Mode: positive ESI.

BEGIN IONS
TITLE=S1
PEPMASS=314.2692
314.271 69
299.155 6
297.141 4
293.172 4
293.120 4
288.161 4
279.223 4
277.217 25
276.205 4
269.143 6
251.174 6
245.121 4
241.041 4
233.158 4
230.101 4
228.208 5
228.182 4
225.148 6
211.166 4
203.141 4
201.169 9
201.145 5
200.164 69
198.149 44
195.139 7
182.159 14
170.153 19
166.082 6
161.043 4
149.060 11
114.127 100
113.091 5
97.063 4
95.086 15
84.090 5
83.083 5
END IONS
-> Tentative formulas, best first: C18H36NO3+ (47% of fragment height). Top candidate: [M+H]+ of C18H35NO3. If C18H36NO3+: main product ions: 200.164 C11H22NO2+, 198.149 C11H20NO2+, 170.153 C10H20NO+, 114.127 C7H16N+, 95.086 C7H11+. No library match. tR 189 s.

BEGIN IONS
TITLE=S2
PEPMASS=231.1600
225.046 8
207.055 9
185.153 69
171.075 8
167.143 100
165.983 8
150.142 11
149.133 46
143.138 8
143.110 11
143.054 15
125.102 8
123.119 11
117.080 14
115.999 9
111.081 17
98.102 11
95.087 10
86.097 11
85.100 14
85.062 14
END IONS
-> Mass differences fit CH2O2 to 185.153, CH2O2 + H2O to 167.143. Low-mass fragments fit 167.143 C11H19O+, 111.081 C7H11O+, 86.097 C5H12N+. No formula scored well. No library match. tR 190 s.

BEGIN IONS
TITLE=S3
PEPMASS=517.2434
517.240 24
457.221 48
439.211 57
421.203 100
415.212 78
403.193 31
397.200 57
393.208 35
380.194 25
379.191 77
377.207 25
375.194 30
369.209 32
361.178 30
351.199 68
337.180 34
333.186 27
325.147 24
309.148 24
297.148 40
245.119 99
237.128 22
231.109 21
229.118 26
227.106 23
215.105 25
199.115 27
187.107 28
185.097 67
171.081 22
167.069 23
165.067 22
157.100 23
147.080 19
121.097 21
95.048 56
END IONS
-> Likely formula C28H36O9 ([M+H]+, ion C28H37O9+). tR 196 s.

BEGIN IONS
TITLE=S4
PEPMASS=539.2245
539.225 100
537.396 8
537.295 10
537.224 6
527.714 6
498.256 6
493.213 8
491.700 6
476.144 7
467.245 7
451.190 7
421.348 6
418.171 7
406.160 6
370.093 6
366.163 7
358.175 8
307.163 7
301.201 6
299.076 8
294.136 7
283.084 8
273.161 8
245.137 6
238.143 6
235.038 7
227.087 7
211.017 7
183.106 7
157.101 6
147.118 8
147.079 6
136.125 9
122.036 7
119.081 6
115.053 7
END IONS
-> Ion formula C28H36NaO9+; adduct and structure open. Another ion of the same compound would help confirm this. tR 196 s.

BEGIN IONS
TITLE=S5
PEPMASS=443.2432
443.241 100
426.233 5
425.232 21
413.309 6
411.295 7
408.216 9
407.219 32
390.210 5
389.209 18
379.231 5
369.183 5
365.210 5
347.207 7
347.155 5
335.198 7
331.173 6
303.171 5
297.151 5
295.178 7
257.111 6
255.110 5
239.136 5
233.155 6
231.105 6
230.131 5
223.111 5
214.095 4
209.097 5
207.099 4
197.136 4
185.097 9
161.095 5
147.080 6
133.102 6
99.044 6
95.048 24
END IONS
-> Ion formula C26H35O6+; adduct and structure open. tR 207 s.

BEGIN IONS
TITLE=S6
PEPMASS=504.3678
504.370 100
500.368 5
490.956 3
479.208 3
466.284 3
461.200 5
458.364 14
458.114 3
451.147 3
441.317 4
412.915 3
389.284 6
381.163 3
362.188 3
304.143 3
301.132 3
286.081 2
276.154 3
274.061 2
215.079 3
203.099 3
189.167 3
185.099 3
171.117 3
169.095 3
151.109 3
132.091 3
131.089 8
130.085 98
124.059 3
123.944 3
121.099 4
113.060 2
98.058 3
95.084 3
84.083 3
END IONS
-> Tentative composition C30H50NO5+. Class: Steroids and steroid derivatives. Estimated probability 0.86. tR 212 s.
Annotated peaks: m/z 130.085 C6H12NO2+; m/z 389.284 C28H37O+; m/z 458.364 C29H48NO3+ loss of CH2O2; m/z 504.370 C30H50NO5+ precursor

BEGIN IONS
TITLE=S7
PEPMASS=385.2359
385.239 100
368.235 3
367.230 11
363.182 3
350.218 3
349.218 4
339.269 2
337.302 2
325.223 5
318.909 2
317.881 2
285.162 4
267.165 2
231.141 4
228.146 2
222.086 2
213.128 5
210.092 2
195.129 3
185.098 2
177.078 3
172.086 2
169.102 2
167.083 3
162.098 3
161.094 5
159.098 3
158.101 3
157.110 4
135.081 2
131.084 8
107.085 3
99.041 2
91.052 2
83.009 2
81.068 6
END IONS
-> Low-mass fragments fit 172.086 C10H10N3+, 107.085 C8H11+. No formula scored well. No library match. tR 213 s.

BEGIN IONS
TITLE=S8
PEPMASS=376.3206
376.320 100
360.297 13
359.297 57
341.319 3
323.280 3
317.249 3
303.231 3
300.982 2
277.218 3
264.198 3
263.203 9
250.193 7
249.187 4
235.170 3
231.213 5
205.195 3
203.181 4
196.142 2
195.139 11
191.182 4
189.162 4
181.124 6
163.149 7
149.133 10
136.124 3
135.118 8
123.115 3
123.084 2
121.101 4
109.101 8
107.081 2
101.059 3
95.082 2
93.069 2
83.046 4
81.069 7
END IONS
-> Ion formula C24H42NO2+; adduct and structure open. This scan alone may not settle the call. tR 214 s.

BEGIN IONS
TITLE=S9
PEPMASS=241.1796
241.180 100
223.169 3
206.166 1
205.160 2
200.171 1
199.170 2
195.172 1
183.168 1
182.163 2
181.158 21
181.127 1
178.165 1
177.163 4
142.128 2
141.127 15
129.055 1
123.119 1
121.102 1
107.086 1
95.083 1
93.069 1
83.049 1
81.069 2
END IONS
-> Tentative composition C14H25O3+. This scan alone may not settle the call. Estimated probability 0.72. tR 223 s.
Annotated peaks: m/z 81.069 C6H9+; m/z 93.069 C7H9+; m/z 107.086 C8H11+; m/z 141.127 C9H17O+; m/z 177.163 C13H21+ loss of CH2O2 + H2O; m/z 181.158 C12H21O+ loss of C2H4O2; m/z 223.169 C14H23O2+ loss of H2O; m/z 241.180 C14H25O3+ precursor

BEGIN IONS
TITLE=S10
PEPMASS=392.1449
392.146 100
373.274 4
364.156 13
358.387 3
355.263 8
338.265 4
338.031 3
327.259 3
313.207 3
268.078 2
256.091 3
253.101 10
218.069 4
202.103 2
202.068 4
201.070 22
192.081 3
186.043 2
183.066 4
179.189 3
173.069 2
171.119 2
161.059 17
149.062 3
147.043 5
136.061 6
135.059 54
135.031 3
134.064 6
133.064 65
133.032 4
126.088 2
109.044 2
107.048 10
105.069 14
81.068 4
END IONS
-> Ion formula C24H20F2NO2+; adduct and structure open. This scan alone may not settle the call. Estimated probability 0.96. tR 229 s.
Annotated peaks: m/z 105.069 C8H9+; m/z 107.048 C7H7O+; m/z 133.064 C9H9O+; m/z 135.059 C9H8F+; m/z 147.043 C9H7O2+; m/z 161.059 C10H9O2+; m/z 392.146 C24H20F2NO2+ precursor

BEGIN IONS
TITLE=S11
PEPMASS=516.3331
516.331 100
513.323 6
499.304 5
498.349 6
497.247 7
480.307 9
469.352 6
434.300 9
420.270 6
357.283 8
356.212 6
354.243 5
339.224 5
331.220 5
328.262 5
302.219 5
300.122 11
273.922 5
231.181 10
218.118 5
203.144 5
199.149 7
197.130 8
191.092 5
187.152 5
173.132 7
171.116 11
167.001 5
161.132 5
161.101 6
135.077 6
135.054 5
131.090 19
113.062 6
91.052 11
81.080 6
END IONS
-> Mass differences fit NH3 to 499.304. Low-mass fragments fit 173.132 C13H17+, 171.116 C13H15+, 161.132 C12H17+. No formula scored well. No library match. tR 229 s.

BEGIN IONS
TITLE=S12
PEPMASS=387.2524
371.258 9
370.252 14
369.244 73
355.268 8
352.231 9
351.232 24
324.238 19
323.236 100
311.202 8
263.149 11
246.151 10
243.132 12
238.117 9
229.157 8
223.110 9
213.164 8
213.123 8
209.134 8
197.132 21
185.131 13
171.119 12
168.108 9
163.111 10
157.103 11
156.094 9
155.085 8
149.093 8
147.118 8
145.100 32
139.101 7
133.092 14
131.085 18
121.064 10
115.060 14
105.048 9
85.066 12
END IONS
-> Likely formula C24H34O4 ([M+H]+, ion C24H35O4+). tR 229 s.

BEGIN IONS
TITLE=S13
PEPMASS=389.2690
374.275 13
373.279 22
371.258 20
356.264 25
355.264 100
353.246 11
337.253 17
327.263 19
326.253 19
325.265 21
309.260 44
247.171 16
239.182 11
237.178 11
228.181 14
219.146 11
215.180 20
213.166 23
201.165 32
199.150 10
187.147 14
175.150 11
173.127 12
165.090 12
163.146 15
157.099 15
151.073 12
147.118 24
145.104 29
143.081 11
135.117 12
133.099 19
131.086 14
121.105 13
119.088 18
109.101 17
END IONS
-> Ion formula C24H37O4+; adduct and structure open. This scan alone may not settle the call. tR 233 s.

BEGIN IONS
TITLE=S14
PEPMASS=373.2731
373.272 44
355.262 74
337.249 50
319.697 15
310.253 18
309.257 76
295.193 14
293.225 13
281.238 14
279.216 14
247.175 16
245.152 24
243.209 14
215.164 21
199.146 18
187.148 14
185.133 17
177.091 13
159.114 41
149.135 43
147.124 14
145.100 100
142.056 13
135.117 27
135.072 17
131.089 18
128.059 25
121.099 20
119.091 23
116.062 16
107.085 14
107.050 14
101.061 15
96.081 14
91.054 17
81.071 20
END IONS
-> Ion formula C24H37O3+; adduct and structure open. tR 236 s.

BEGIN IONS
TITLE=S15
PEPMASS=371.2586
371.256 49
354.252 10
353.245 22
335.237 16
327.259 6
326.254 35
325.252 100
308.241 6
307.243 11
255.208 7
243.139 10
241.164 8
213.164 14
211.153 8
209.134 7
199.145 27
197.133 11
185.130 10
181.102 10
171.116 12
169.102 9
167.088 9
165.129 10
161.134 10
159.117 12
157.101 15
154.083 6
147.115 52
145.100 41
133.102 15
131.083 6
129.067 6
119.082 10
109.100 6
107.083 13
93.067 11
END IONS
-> Ion formula C24H35O3+; adduct and structure open. This scan alone may not settle the call. tR 239 s.

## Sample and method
Organism: Homo sapiens
Acquired on: maXis
Sample metadata: extract: methanol-water (1:1); clinical group: healthy; method: reverse phase C18, ESI positive, maXis II; material: feces
Project: twin study
